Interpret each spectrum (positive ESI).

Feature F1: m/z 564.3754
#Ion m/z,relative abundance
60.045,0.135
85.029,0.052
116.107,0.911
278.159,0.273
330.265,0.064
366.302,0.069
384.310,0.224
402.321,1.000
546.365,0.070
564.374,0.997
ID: Fragments with one fitting formula: 116.107 C6H14NO+, 85.029 C4H5O2+, 60.045 C2H6NO+. Tentative formulas, best first: C28H54NO10+, score 0.74. If right, neutral C28H53NO10, [M+H]+. Retention 297 s.

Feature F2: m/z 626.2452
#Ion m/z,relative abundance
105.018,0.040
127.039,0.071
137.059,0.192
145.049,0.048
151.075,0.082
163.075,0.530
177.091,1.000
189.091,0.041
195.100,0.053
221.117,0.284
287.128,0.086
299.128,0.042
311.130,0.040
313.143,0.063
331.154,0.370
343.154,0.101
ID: Ion C29H40NO14+, likely [M+NH4]+ of C29H36O14; structure open. (p = 0.90). Retention 298 s.
Chance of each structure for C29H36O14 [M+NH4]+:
0.19 COc1cc(C2Oc3c(OC)cc(CCCO)cc3C2COC2OC(COC(=O)CC(=O)O)C(O)C(O)C2O)ccc1O (in silico)
0.81 not listed

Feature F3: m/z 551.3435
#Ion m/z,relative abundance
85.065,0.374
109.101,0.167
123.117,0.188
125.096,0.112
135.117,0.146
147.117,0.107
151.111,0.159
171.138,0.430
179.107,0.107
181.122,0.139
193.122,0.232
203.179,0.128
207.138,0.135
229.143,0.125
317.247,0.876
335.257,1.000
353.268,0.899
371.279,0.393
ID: Precursor loses C6H12O6 to 371.279. Fragments with one fitting formula: 123.117 C9H15+, 109.101 C8H13+, 85.065 C5H9O+. Tentative formulas, best first: C28H47N4O7+, score 0.11. Retention 302 s.

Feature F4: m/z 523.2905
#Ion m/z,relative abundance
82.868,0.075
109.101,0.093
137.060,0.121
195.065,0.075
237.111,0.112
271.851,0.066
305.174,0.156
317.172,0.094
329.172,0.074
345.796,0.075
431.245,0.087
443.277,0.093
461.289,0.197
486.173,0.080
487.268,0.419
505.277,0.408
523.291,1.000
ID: Fragments with one fitting formula: 109.101 C8H13+. Tentative formulas, best first: C26H44NaO9+, score 0.34. Retention 304 s.

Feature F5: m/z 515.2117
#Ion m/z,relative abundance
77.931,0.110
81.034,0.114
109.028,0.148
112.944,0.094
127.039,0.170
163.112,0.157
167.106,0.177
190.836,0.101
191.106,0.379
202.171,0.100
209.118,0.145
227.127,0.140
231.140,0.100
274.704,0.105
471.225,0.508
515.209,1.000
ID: Precursor loses C12H20O10 to 191.106. Fragments with one fitting formula: 81.034 C5H5O+. Tentative formulas, best first: C24H35O12+, score 0.75. If right, neutral C24H34O12, [M+H]+. Retention 307 s.

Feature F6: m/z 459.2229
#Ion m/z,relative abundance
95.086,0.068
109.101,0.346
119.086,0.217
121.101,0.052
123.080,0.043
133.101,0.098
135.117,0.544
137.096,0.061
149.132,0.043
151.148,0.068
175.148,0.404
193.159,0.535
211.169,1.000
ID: Precursor loses C12H20O10 to 135.117. Fragments: 211.169 C13H23O2+, 135.117 C10H15+. Tentatively CC1=CC(=O)CC(C)(C)C1CCC(C)OC1OC(COC(=O)CC(=O)O)C(O)C(O)C1O or a related isomer (C22H34O10, [M+H]+). Likely class: Fatty Acyls. (p = 0.70). Retention 311 s.
Chance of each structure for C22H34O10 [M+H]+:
0.70 CC1=CC(=O)CC(C)(C)C1CCC(C)OC1OC(COC(=O)CC(=O)O)C(O)C(O)C1O
0.30 not listed

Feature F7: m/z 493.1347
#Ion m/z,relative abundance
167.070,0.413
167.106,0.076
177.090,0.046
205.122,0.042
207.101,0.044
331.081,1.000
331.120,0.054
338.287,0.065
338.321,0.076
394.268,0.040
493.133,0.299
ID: Precursor loses C6H10O5 to 331.081. Best ion formula, uncertain: C23H25O12+. (p = 0.79). Retention 313 s.

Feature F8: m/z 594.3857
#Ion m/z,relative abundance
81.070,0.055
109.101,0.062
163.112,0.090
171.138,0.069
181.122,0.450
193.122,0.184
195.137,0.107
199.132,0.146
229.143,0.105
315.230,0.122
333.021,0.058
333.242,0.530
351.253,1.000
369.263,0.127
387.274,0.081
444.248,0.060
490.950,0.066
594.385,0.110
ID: Fragments with one fitting formula: 171.138 C10H19O2+, 163.112 C11H15O+, 109.101 C8H13+. Retention 321 s.

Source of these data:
Sample origin: Haworthiopsis reinwardtii
MS platform: Orbitrap Fusion
Sample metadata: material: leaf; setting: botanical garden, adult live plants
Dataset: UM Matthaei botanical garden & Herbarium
Keywords: Plant peptides
